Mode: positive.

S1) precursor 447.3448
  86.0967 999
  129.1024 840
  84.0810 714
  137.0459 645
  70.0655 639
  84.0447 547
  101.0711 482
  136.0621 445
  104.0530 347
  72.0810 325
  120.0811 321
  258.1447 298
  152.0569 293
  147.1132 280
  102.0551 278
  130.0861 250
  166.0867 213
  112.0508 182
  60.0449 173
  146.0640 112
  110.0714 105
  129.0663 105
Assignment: Fragments with one fitting formula: 147.1132 C6H15N2O2+, 137.0459 C5H5N4O+, 136.0621 C5H6N5+, 129.1024 C6H13N2O+, 129.0663 C5H9N2O2+, 120.0811 C8H10N+, 112.0508 C4H6N3O+, 110.0714 C5H8N3+, 102.0551 C4H8NO2+, 101.0711 C4H9N2O+, 86.0967 C5H12N+, 84.0810 C5H10N+, 84.0447 C4H6NO+, 72.0810 C4H10N+, 70.0655 C4H8N+, 60.0449 C2H6NO+. Formula candidates: C24H43N6O2+ (score 0.10, explains 88%). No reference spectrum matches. tR 0.5 min.

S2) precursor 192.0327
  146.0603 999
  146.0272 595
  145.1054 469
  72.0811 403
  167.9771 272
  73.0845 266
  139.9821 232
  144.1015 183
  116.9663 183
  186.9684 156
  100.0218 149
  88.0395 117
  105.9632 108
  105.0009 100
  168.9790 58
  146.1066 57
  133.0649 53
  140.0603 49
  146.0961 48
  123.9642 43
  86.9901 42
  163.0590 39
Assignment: Tentative composition C6H10NO4S+. Much of the strong signal is not assigned to this ion. tR 1.6 min.

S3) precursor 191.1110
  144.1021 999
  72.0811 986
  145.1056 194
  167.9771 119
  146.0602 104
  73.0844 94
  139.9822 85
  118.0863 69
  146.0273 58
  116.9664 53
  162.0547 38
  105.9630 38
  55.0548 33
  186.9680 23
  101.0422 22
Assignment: Composition C8H16NO4+; not identified further. Class: Carboxylic acids and derivatives. The selected precursor is its M+1 isotope peak. Confidence 0.98. tR 1.6 min.
